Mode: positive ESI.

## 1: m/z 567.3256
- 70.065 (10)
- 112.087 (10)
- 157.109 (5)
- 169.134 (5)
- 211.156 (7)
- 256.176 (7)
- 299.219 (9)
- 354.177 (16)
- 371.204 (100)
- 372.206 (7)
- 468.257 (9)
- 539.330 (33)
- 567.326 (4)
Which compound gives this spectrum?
Losses from the precursor: CO to 539.330. By mass alone: 169.134 C9H17N2O+, 112.087 C5H10N3+, 70.065 C4H8N+. tR 2.3 min.

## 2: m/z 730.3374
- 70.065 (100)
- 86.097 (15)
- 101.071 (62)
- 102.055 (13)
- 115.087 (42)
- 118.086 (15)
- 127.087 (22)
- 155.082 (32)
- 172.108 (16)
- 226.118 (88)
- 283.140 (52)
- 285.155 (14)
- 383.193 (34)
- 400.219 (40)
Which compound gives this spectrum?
By mass alone: 172.108 C7H14N3O2+, 155.082 C7H11N2O2+, 127.087 C6H11N2O+, 118.086 C5H12NO2+, 115.087 C5H11N2O+, 102.055 C4H8NO2+, 101.071 C4H9N2O+, 86.097 C5H12N+, 70.065 C4H8N+. Often a marker: 70.065 (proline immonium); isomers are possible. tR 2.5 min.

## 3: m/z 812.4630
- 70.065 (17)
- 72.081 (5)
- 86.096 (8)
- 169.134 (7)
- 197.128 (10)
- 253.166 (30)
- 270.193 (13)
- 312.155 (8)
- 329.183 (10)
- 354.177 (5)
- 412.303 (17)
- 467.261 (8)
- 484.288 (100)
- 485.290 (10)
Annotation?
By mass alone: 169.134 C9H17N2O+, 86.096 C5H12N+, 72.081 C4H10N+, 70.065 C4H8N+. Often a marker: 70.065 (proline immonium); isomers are possible. tR 2.7 min.

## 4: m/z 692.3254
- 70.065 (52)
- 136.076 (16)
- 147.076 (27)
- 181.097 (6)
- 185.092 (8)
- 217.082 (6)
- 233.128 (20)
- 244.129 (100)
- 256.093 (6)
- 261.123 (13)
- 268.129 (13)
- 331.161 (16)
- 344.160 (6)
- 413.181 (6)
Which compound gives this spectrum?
By mass alone: 147.076 C5H11N2O3+, 136.076 C8H10NO+, 70.065 C4H8N+. Often a marker: 136.076 (tyrosine immonium), 70.065 (proline immonium); isomers are possible. tR 2.4 min.

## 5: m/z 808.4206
- 70.065 (38) C4H8N+
- 84.044 (9) C4H6NO+
- 101.071 (21) C4H9N2O+
- 115.087 (8) C5H11N2O+
- 183.149 (8) C10H19N2O+
- 198.124 (7) C9H16N3O2+
- 226.119 (35) C10H16N3O3+
- 258.108 (8) C10H16N3O5+
- 259.092 (8) C10H15N2O6+
- 321.192 (10)
- 323.171 (10) C15H23N4O4+
- 356.145 (9) C15H22N3O7+
- 373.172 (40)
- 470.225 (100)
Annotation?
Tentative composition C36H58N9O12+. tR 2.8 min.

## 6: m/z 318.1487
- 70.065 (92) C4H8N+
- 72.081 (64) C4H10N+
- 86.096 (100) C5H12N+
- 141.102 (40) C7H13N2O+
- 143.118 (8) C7H15N2O+
- 150.058 (7) C5H12NO2S+
- 169.097 (21) C8H13N2O2+
- 185.165 (74) C10H21N2O+
- 187.108 (6) C8H15N2O3+
- 200.139 (4) C9H18N3O2+
- 201.124 (9) C9H17N2O3+
- 213.160 (8) C11H21N2O2+
- 219.134 (8) C9H19N2O4+ (C4H5NS lost)
- 221.095 (7) C8H17N2O3S+ (C5H7NO lost)
Best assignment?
Tentatively Pro-Ala-Met, CSCCC(NC(=O)C(C)NC(=O)C1CCCN1)C(=O)O or a related isomer (C13H23N3O4S, [M+H]+). Likely class: Carboxylic acids and derivatives. tR 2.3 min.
Ranked candidates for C13H23N3O4S [M+H]+: 0.53 Pro-Ala-Met, CSCCC(NC(=O)C(C)NC(=O)C1CCCN1)C(=O)O | 0.47 other

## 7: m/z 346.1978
- 70.065 (13) C4H8N+
- 72.081 (32) C4H10N+
- 84.081 (4) C5H10N+
- 86.096 (100) C5H12N+
- 110.071 (7) C5H8N3+
- 129.102 (5) C6H13N2O+
- 185.165 (41) C10H21N2O+
- 233.113 (5) C9H17N2O5+
Identity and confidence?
C15H28N3O6+; most likely C15H27N3O6 as [M+H]+. No structure assigned. Likely class: Polypeptides. tR 2.3 min.
Ranked candidates for C15H27N3O6 [M+H]+: 0.11 Val-Leu-Asp, CC(C)CC(NC(=O)C(N)C(C)C)C(=O)NC(CC(=O)O)C(=O)O | 0.05 Val-Ile-Asp, CCC(C)C(NC(=O)C(N)C(C)C)C(=O)NC(CC(=O)O)C(=O)O | 0.03 Leu-Val-Asp, CC(C)CC(N)C(=O)NC(C(=O)NC(CC(=O)O)C(=O)O)C(C)C | 0.81 other

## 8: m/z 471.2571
- 70.065 (100) C4H8N+
- 72.081 (28) C4H10N+
- 84.081 (16) C5H10N+
- 86.096 (26) C5H12N+
- 110.071 (17) C5H8N3+
- 127.087 (32) C6H11N2O+
- 143.118 (19) C7H15N2O+
- 147.076 (24) C5H11N2O3+
- 155.082 (87) C7H11N2O2+
- 169.097 (29) C8H13N2O2+
- 226.118 (97) C10H16N3O3+
- 244.129 (57) C10H18N3O4+
- 297.191 (28)
- 301.150 (25) C12H21N4O5+
Annotation?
C20H35N6O7+; most likely C20H34N6O7 as [M+H]+. No structure assigned. Likely class: Polypeptides. tR 2.4 min.

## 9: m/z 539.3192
- 70.065 (21) C4H8N+
- 72.081 (15) C4H10N+
- 147.076 (20) C5H11N2O3+
- 169.134 (14) C9H17N2O+
- 197.128 (33) C10H17N2O2+
- 227.103 (7) C10H15N2O4+
- 244.129 (100) C10H18N3O4+
Annotation?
Tentatively CC(C)C(N)C(=O)N1CCCC1C(=O)NC(C(=O)N1CCCC1C(=O)NC(CCC(N)=O)C(=O)O)C(C)C or a related isomer (C25H42N6O7, [M+H]+). Likely class: Carboxylic acids and derivatives. tR 2.7 min.
Ranked candidates for C25H42N6O7 [M+H]+: 0.63 CC(C)C(N)C(=O)N1CCCC1C(=O)NC(C(=O)N1CCCC1C(=O)NC(CCC(N)=O)C(=O)O)C(C)C | 0.37 other

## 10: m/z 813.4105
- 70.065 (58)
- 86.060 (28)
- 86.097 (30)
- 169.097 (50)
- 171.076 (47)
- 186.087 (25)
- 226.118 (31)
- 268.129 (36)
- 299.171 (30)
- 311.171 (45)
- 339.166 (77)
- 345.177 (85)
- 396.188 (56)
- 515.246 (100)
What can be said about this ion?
By mass alone: 171.076 C7H11N2O3+, 169.097 C8H13N2O2+, 86.097 C5H12N+, 86.060 C4H8NO+, 70.065 C4H8N+. Often a marker: 86.097 (leucine or isoleucine immonium), 70.065 (proline immonium); isomers are possible. tR 2.7 min.

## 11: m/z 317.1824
- 70.065 (100) C4H8N+
- 72.081 (22) C4H10N+
- 86.096 (64) C5H12N+
- 141.102 (38) C7H13N2O+
- 143.118 (11) C7H15N2O+
- 155.118 (6) C8H15N2O+
- 169.097 (19) C8H13N2O2+
- 171.113 (11) C8H15N2O2+
- 183.113 (8) C9H15N2O2+
- 185.165 (23) C10H21N2O+
- 200.139 (19) C9H18N3O2+
- 215.139 (26) C10H19N2O3+
- 216.143 (7)
- 221.095 (8)
Which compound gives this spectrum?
C13H25N4O5+; most likely C13H24N4O5 as [M+H]+. No structure assigned. This scan alone may not settle the call. tR 2.3 min.

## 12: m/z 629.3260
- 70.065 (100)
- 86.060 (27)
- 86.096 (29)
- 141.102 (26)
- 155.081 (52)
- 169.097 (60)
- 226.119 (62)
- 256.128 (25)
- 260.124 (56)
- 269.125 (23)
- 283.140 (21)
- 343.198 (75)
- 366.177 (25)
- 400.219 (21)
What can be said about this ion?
By mass alone: 169.097 C8H13N2O2+, 155.081 C7H11N2O2+, 141.102 C7H13N2O+, 86.096 C5H12N+, 86.060 C4H8NO+, 70.065 C4H8N+. Often a marker: 86.096 (leucine or isoleucine immonium), 70.065 (proline immonium); isomers are possible. tR 2.7 min.

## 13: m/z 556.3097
- 70.065 (22) C4H8N+
- 89.071 (9) C3H9N2O+
- 147.076 (32) C5H11N2O3+
- 183.076 (11) C8H11N2O3+
- 200.103 (48) C8H14N3O3+
- 227.102 (8) C10H15N2O4+
- 244.129 (100) C10H18N3O4+
- 245.133 (6)
Best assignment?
Tentative composition C24H42N7O8+. tR 2.5 min.

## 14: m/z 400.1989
- 70.065 (62) C4H8N+
- 72.081 (7) C4H10N+
- 86.096 (13) C5H12N+
- 110.071 (48) C5H8N3+
- 120.081 (15) C8H10N+
- 156.077 (100) C6H10N3O2+
- 173.092 (5) C7H13N2O3+
- 185.092 (5) C8H13N2O3+
- 187.108 (5) C8H15N2O3+
- 217.134 (11) C13H17N2O+
- 235.119 (27) C11H15N4O2+
- 245.128 (5) C14H17N2O2+
- 253.129 (24) C11H17N4O3+
- 302.171 (9)
Identity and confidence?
Tentatively NC(Cc1ccccc1)C(=O)N1CCCC1C(=O)NC(Cc1cnc[nH]1)C(=O)O or a related isomer (C20H25N5O4, [M+H]+). Likely class: Polypeptides. tR 2.8 min.
Ranked candidates for C20H25N5O4 [M+H]+: 0.60 NC(Cc1ccccc1)C(=O)N1CCCC1C(=O)NC(Cc1cnc[nH]1)C(=O)O | 0.12 O=C(O)C(Cc1cnc[nH]1)NC(=O)C(Cc1ccccc1)NC(=O)C1CCCN1 | 0.28 other

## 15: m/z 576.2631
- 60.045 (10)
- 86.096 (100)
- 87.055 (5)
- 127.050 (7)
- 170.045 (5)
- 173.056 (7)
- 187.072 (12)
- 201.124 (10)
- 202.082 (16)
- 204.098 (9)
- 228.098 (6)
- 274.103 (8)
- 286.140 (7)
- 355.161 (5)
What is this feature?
By mass alone: 173.056 C6H9N2O4+, 170.045 C7H8NO4+, 127.050 C5H7N2O2+, 86.096 C5H12N+, 60.045 C2H6NO+. Often a marker: 86.096 (leucine or isoleucine immonium); isomers are possible. Ranked ion formulas (unconfirmed): C22H38N7O11+ (100% of fragment height). tR 2.3 min.

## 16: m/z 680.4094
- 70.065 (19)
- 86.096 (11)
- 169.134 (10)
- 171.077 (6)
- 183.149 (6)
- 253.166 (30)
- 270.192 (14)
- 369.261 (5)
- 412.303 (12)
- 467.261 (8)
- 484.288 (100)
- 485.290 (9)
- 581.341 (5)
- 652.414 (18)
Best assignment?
Losses from the precursor: CO to 652.414. Ranked ion formulas (unconfirmed): C33H59N3NaO10+ (94% of fragment height). If right, neutral C33H59N3O10, [M+Na]+. If C33H59N3NaO10+: main product ions: 652.414 C32H59N3NaO9+, 581.341 C28H50N2NaO9+, 369.261 C19H38NaO5+, 183.149 C10H19N2O+, 171.077 C7H11N2O3+, 169.134 C9H17N2O+, 86.096 C5H12N+, 70.065 C4H8N+. tR 2.8 min.

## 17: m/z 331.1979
- 72.081 (100) C4H10N+
- 86.096 (23) C5H12N+
- 132.102 (8) C6H14NO2+
- 169.097 (14) C8H13N2O2+
- 173.092 (9) C7H13N2O3+
- 185.165 (8) C10H21N2O+
- 186.124 (13) C8H16N3O2+
- 187.108 (19) C8H15N2O3+
- 197.092 (13) C9H13N2O3+
- 198.076 (12) C9H12NO4+
- 214.119 (17) C9H16N3O3+
- 215.103 (21) C9H15N2O4+
- 232.129 (17) C9H18N3O4+ (C5H9NO lost)
- 268.165 (9) C13H22N3O3+ (CH5NO2 lost)
Which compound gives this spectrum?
Tentatively Val-Asn-Val, CC(C)C(N)C(=O)NC(CC(N)=O)C(=O)NC(C(=O)O)C(C)C or a related isomer (C14H26N4O5, [M+H]+). tR 2.5 min.
Ranked candidates for C14H26N4O5 [M+H]+: 0.67 Val-Asn-Val, CC(C)C(N)C(=O)NC(CC(N)=O)C(=O)NC(C(=O)O)C(C)C | 0.33 other

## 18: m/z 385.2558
- 70.065 (45) C4H8N+
- 86.096 (13) C5H12N+
- 112.087 (25) C5H10N3+
- 157.108 (37) C6H13N4O+
- 229.155 (47) C11H21N2O3+
- 253.166 (33) C12H21N4O2+
- 254.161 (35) C11H20N5O2+
- 255.144 (13) C11H19N4O3+
- 272.171 (25) C11H22N5O3+
- 288.203 (26) C12H26N5O3+ (C5H7NO lost)
- 326.207 (13) C16H28N3O4+ (CH5N3 lost)
- 367.245 (13) C17H31N6O3+ (H2O lost)
- 368.229 (28) C17H30N5O4+ (NH3 lost)
- 385.256 (100) precursor
Annotation?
Tentatively Ile-Pro-Arg, CCC(C)C(N)C(=O)N1CCCC1C(=O)NC(CCCN=C(N)N)C(=O)O or a related isomer (C17H32N6O4, [M+H]+). tR 2.2 min.

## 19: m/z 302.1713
- 70.065 (100) C4H8N+
- 86.097 (5) C5H12N+
- 157.097 (19) C7H13N2O2+
- 185.092 (15) C8H13N2O3+
- 205.118 (14) C8H17N2O4+ (C5H7NO lost)
What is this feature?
Tentatively Ser-Pro-Val, CC(C)C(NC(=O)C1CCCN1C(=O)C(N)CO)C(=O)O or a related isomer (C13H23N3O5, [M+H]+). Likely class: Carboxylic acids and derivatives. tR 2.3 min.
Ranked candidates for C13H23N3O5 [M+H]+: 0.41 Ser-Pro-Val, CC(C)C(NC(=O)C1CCCN1C(=O)C(N)CO)C(=O)O | 0.59 other

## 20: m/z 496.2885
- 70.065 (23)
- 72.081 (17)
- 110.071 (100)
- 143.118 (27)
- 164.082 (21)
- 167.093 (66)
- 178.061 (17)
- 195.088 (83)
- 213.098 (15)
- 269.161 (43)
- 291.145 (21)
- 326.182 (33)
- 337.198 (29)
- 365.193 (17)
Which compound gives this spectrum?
By mass alone: 167.093 C7H11N4O+, 143.118 C7H15N2O+, 110.071 C5H8N3+, 72.081 C4H10N+, 70.065 C4H8N+. Often a marker: 110.071 (histidine immonium), 70.065 (proline immonium); isomers are possible. Ranked ion formulas (unconfirmed): C22H38N7O6+ (100% of fragment height). tR 2.5 min.

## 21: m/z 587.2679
- 70.065 (93) C4H8N+
- 86.096 (41) C5H12N+
- 155.082 (32) C7H11N2O2+
- 203.066 (4) C7H11N2O5+
- 231.061 (10) C8H11N2O6+
- 244.129 (100) C10H18N3O4+
Which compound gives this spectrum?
Tentative composition C24H39N6O11+. tR 2.7 min.

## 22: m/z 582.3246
- 70.065 (33) C4H8N+
- 115.087 (7) C5H11N2O+
- 147.076 (14) C5H11N2O3+
- 198.124 (10) C9H16N3O2+
- 226.119 (100) C10H16N3O3+
- 227.122 (4)
- 244.129 (51) C10H18N3O4+
- 339.203 (10)
Which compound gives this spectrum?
Tentative composition C26H44N7O8+. tR 2.6 min.

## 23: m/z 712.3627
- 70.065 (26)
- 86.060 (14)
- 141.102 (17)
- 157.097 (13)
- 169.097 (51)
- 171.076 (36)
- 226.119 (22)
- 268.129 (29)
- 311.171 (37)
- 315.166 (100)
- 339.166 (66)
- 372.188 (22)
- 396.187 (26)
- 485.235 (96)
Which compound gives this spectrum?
By mass alone: 171.076 C7H11N2O3+, 169.097 C8H13N2O2+, 157.097 C7H13N2O2+, 141.102 C7H13N2O+, 86.060 C4H8NO+, 70.065 C4H8N+. Often a marker: 70.065 (proline immonium); isomers are possible. tR 2.4 min.

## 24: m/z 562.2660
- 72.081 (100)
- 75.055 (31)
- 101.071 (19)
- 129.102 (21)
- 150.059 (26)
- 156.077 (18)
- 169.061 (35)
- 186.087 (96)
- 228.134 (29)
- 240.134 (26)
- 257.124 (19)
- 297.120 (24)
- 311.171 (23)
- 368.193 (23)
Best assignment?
By mass alone: 169.061 C7H9N2O3+, 156.077 C6H10N3O2+, 129.102 C6H13N2O+, 101.071 C4H9N2O+, 75.055 C2H7N2O+, 72.081 C4H10N+. Ranked ion formulas (unconfirmed): C30H36N5O6+ (95% of fragment height). tR 2.7 min.

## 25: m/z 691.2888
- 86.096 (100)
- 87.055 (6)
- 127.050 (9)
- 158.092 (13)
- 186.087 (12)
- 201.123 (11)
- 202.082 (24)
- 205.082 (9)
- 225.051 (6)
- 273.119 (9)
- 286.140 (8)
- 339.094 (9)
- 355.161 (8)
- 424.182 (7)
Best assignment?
By mass alone: 158.092 C6H12N3O2+, 127.050 C5H7N2O2+, 87.055 C3H7N2O+, 86.096 C5H12N+. tR 2.2 min.

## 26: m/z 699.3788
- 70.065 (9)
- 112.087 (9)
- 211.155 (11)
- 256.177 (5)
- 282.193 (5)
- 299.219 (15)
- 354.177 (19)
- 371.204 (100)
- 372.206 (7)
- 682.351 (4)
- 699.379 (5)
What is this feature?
By mass alone: 112.087 C5H10N3+, 70.065 C4H8N+. tR 2.3 min.

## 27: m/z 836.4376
- 70.065 (100) C4H8N+
- 86.060 (28) C4H8NO+
- 101.071 (28) C4H9N2O+
- 127.087 (33) C6H11N2O+
- 155.082 (43) C7H11N2O2+
- 171.076 (24) C7H11N2O3+
- 226.119 (44) C10H16N3O3+
- 255.145 (33) C11H19N4O3+
- 283.140 (56)
- 312.166 (45)
- 329.194 (24)
- 380.194 (24)
- 491.227 (23)
- 836.438 (89) precursor
Best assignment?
C35H58N13O11+; most likely C35H57N13O11 as [M+H]+. No structure assigned. tR 2.2 min.
Ranked candidates for C35H57N13O11 [M+H]+: 0.34 CC(O)C(NC(=O)CNC(=O)C(Cc1ccc(O)cc1)NC(=O)C(N)CO)C(=O)NC(CCCN=C(N)N)C(=O)N1CCCC1C(=O)NC(CCCN=C(N)N)C(=O)O | 0.13 CC(NC(=O)C1CCCN1C(=O)CN)C(=O)NCC(=O)N1CCCC1C(=O)NC(CCC(N)=O)C(=O)NCC(=O)N1CCCC1C(=O)NC(CCCN=C(N)N)C(=O)O | 0.53 other

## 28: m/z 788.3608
- 70.065 (26) C4H8N+
- 72.081 (19) C4H10N+
- 86.060 (8) C4H8NO+
- 104.053 (7)
- 127.087 (27) C6H11N2O+
- 155.082 (37) C7H11N2O2+
- 171.077 (7) C7H11N2O3+
- 228.134 (12) C10H18N3O3+
- 268.130 (6) C12H18N3O4+
- 276.119 (43) C10H18N3O6+
- 286.119 (5) C15H16N3O3+
- 373.172 (100) C15H25N4O7+
- 374.175 (6)
- 430.193 (11) C17H28N5O8+
What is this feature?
Tentative composition C40H50N7O10+. tR 2.7 min.

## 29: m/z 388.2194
- 70.065 (32) C4H8N+
- 84.044 (42) C4H6NO+
- 84.081 (38) C5H10N+
- 86.096 (100) C5H12N+
- 129.066 (49) C5H9N2O2+
- 132.102 (22) C6H14NO2+
- 158.092 (36) C6H12N3O2+
- 186.087 (21) C7H12N3O3+
- 211.119 (24) C9H15N4O2+
- 212.103 (21) C9H14N3O3+
- 239.114 (29) C10H15N4O3+
- 240.098 (32) C10H14N3O4+
- 243.134 (27) C11H19N2O4+
- 370.207 (18) C16H28N5O5+ (H2O lost)
Which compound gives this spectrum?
Tentatively Gln-Gln-Leu, CC(C)CC(NC(=O)C(CCC(N)=O)NC(=O)C(N)CCC(N)=O)C(=O)O or a related isomer (C16H29N5O6, [M+H]+). Likely class: Polypeptides. tR 2.5 min.
Ranked candidates for C16H29N5O6 [M+H]+: 0.43 Gln-Gln-Leu, CC(C)CC(NC(=O)C(CCC(N)=O)NC(=O)C(N)CCC(N)=O)C(=O)O | 0.10 Gln-Gln-Ile, CCC(C)C(NC(=O)C(CCC(N)=O)NC(=O)C(N)CCC(N)=O)C(=O)O | 0.47 other

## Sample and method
Study organism: Mammalia
Acquired on: Q Exactive
Material: in vitro digested food
Method: LC-MS/MS, Q Exactive, DDA
Extract: 50% methanol
Project: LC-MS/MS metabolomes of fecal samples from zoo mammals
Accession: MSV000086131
